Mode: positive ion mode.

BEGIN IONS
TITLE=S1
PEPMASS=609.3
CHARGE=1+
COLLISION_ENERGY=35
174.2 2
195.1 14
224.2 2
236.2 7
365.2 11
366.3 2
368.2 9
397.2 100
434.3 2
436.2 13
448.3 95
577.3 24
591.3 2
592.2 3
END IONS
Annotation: [M+H]+ of C33H40N2O9; best candidate, uncertain: Reserpine, COC(=O)C1C2CC3c4[nH]c5cc(OC)ccc5c4CCN3CC2CC(OC(=O)c2cc(OC)c(OC)c(OC)c2)C1OC. This spectrum alone may not be enough to confirm it. RT = 28.2 min.
Possible structures for C33H40N2O9 [M+H]+ (probability): 0.51 Reserpine, COC(=O)C1C2CC3c4[nH]c5cc(OC)ccc5c4CCN3CC2CC(OC(=O)c2cc(OC)c(OC)c(OC)c2)C1OC; 0.07 Methoserpidine, COC(=O)C1C2CC3c4[nH]c5ccc(OC)cc5c4CCN3CC2CC(OC(=O)c2cc(OC)c(OC)c(OC)c2)C1OC; 0.42 none of these

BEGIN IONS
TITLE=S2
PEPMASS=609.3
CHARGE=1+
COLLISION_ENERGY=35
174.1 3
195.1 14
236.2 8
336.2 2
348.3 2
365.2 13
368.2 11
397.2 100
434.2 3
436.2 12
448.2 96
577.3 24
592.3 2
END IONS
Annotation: Tentative composition C33H41N2O9+. This spectrum alone may not be enough to confirm it. RT = 28.3 min.
Possible structures for C33H40N2O9 [M+H]+ (probability): 0.51 Reserpine, COC(=O)C1C2CC3c4[nH]c5cc(OC)ccc5c4CCN3CC2CC(OC(=O)c2cc(OC)c(OC)c(OC)c2)C1OC; 0.06 Methoserpidine, COC(=O)C1C2CC3c4[nH]c5ccc(OC)cc5c4CCN3CC2CC(OC(=O)c2cc(OC)c(OC)c(OC)c2)C1OC; 0.43 none of these

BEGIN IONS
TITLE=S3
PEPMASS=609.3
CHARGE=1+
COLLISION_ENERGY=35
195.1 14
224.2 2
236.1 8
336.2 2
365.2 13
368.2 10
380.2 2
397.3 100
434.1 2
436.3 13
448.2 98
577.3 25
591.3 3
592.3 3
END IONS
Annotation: Tentative composition C33H41N2O9+. This spectrum alone may not be enough to confirm it. RT = 28.4 min

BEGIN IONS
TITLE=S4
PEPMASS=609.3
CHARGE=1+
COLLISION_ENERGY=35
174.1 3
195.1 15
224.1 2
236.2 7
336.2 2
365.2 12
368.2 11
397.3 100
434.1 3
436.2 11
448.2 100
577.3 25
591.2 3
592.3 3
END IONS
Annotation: [M+H]+ of C33H40N2O9; best candidate, uncertain: Reserpine, COC(=O)C1C2CC3c4[nH]c5cc(OC)ccc5c4CCN3CC2CC(OC(=O)c2cc(OC)c(OC)c(OC)c2)C1OC. This spectrum alone may not be enough to confirm it. RT = 28.4 min.
Possible structures for C33H40N2O9 [M+H]+ (probability): 0.51 Reserpine, COC(=O)C1C2CC3c4[nH]c5cc(OC)ccc5c4CCN3CC2CC(OC(=O)c2cc(OC)c(OC)c(OC)c2)C1OC; 0.07 Methoserpidine, COC(=O)C1C2CC3c4[nH]c5ccc(OC)cc5c4CCN3CC2CC(OC(=O)c2cc(OC)c(OC)c(OC)c2)C1OC; 0.42 none of these

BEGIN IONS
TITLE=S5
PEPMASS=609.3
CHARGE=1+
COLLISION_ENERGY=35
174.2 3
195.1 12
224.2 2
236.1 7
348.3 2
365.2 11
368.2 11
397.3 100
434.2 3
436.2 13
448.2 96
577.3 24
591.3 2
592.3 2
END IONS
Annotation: Tentative composition C33H41N2O9+. This spectrum alone may not be enough to confirm it. RT = 28.6 min

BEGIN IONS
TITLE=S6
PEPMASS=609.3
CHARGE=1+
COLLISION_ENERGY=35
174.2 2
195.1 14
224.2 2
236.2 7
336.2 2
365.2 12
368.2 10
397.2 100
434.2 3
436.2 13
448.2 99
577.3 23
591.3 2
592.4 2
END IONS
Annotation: Tentative composition C33H41N2O9+. This spectrum alone may not be enough to confirm it. RT = 28.6 min.
Possible structures for C33H40N2O9 [M+H]+ (probability): 0.51 Reserpine, COC(=O)C1C2CC3c4[nH]c5cc(OC)ccc5c4CCN3CC2CC(OC(=O)c2cc(OC)c(OC)c(OC)c2)C1OC; 0.06 Methoserpidine, COC(=O)C1C2CC3c4[nH]c5ccc(OC)cc5c4CCN3CC2CC(OC(=O)c2cc(OC)c(OC)c(OC)c2)C1OC; 0.43 none of these

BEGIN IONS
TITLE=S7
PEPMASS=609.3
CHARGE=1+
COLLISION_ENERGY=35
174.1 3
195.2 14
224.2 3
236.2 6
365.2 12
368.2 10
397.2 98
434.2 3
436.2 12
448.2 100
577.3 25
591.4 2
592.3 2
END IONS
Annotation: Tentative composition C33H41N2O9+. This spectrum alone may not be enough to confirm it. RT = 28.6 min.
Possible structures for C33H40N2O9 [M+H]+ (probability): 0.51 Reserpine, COC(=O)C1C2CC3c4[nH]c5cc(OC)ccc5c4CCN3CC2CC(OC(=O)c2cc(OC)c(OC)c(OC)c2)C1OC; 0.06 Methoserpidine, COC(=O)C1C2CC3c4[nH]c5ccc(OC)cc5c4CCN3CC2CC(OC(=O)c2cc(OC)c(OC)c(OC)c2)C1OC; 0.43 none of these

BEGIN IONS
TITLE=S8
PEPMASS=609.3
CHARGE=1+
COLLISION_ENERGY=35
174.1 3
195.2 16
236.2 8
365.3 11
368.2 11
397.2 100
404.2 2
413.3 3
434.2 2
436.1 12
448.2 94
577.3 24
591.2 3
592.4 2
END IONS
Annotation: Tentative composition C33H41N2O9+. This spectrum alone may not be enough to confirm it. RT = 29.0 min

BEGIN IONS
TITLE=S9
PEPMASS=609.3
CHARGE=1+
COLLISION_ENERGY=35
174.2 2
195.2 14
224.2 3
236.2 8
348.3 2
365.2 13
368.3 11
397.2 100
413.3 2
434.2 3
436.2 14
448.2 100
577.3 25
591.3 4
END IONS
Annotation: Tentative composition C33H41N2O9+. This spectrum alone may not be enough to confirm it. RT = 29.3 min

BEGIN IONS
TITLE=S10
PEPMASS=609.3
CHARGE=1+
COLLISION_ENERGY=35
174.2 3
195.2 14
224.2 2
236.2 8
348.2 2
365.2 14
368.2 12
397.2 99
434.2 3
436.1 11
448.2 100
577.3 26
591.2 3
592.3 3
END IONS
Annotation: Tentative composition C33H41N2O9+. This spectrum alone may not be enough to confirm it. RT = 29.4 min.
Possible structures for C33H40N2O9 [M+H]+ (probability): 0.51 Reserpine, COC(=O)C1C2CC3c4[nH]c5cc(OC)ccc5c4CCN3CC2CC(OC(=O)c2cc(OC)c(OC)c(OC)c2)C1OC; 0.06 Methoserpidine, COC(=O)C1C2CC3c4[nH]c5ccc(OC)cc5c4CCN3CC2CC(OC(=O)c2cc(OC)c(OC)c(OC)c2)C1OC; 0.43 none of these

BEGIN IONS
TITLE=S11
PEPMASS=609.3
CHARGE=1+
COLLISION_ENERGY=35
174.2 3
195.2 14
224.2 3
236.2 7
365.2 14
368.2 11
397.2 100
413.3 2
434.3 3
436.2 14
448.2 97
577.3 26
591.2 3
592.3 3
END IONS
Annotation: Tentative composition C33H41N2O9+. This spectrum alone may not be enough to confirm it. RT = 29.5 min.
Possible structures for C33H40N2O9 [M+H]+ (probability): 0.51 Reserpine, COC(=O)C1C2CC3c4[nH]c5cc(OC)ccc5c4CCN3CC2CC(OC(=O)c2cc(OC)c(OC)c(OC)c2)C1OC; 0.06 Methoserpidine, COC(=O)C1C2CC3c4[nH]c5ccc(OC)cc5c4CCN3CC2CC(OC(=O)c2cc(OC)c(OC)c(OC)c2)C1OC; 0.43 none of these

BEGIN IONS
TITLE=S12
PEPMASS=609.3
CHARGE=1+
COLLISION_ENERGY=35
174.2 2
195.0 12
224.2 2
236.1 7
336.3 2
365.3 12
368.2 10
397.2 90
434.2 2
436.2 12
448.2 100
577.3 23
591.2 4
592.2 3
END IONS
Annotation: [M+H]+ of C33H40N2O9; a weak lead is Reserpine, COC(=O)C1C2CC3c4[nH]c5cc(OC)ccc5c4CCN3CC2CC(OC(=O)c2cc(OC)c(OC)c(OC)c2)C1OC or something close to it. This spectrum alone may not be enough to confirm it. RT = 30.5 min.
Possible structures for C33H40N2O9 [M+H]+ (probability): 0.44 Reserpine, COC(=O)C1C2CC3c4[nH]c5cc(OC)ccc5c4CCN3CC2CC(OC(=O)c2cc(OC)c(OC)c(OC)c2)C1OC; 0.05 Methoserpidine, COC(=O)C1C2CC3c4[nH]c5ccc(OC)cc5c4CCN3CC2CC(OC(=O)c2cc(OC)c(OC)c(OC)c2)C1OC; 0.51 none of these

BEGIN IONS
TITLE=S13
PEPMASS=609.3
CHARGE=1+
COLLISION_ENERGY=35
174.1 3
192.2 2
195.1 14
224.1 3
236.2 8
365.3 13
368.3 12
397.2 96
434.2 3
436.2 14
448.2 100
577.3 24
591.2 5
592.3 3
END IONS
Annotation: [M+H]+ of C33H40N2O9; best candidate, uncertain: Reserpine, COC(=O)C1C2CC3c4[nH]c5cc(OC)ccc5c4CCN3CC2CC(OC(=O)c2cc(OC)c(OC)c(OC)c2)C1OC. This spectrum alone may not be enough to confirm it. RT = 30.6 min.
Possible structures for C33H40N2O9 [M+H]+ (probability): 0.53 Reserpine, COC(=O)C1C2CC3c4[nH]c5cc(OC)ccc5c4CCN3CC2CC(OC(=O)c2cc(OC)c(OC)c(OC)c2)C1OC; 0.07 Methoserpidine, COC(=O)C1C2CC3c4[nH]c5ccc(OC)cc5c4CCN3CC2CC(OC(=O)c2cc(OC)c(OC)c(OC)c2)C1OC; 0.40 none of these

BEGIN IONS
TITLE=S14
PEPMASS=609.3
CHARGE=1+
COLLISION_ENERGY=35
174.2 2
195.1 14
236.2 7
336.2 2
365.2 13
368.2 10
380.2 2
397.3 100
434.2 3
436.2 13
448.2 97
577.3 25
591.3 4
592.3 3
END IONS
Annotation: Tentative composition C33H41N2O9+. This spectrum alone may not be enough to confirm it. RT = 30.6 min

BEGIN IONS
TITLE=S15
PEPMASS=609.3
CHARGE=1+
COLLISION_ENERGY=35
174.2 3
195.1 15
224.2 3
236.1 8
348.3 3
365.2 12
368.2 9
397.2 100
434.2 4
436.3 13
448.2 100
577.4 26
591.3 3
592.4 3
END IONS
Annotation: Tentative composition C33H41N2O9+. This spectrum alone may not be enough to confirm it. RT = 30.7 min

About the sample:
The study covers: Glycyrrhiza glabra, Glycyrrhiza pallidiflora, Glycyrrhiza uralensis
MS platform: LTQ-FT (Thermo Fisher Scientific)
Run details: organism: Glycyrrhiza uralensis; isolate: KDRI2022_SE34_GU0001; tissue: leaf
Study: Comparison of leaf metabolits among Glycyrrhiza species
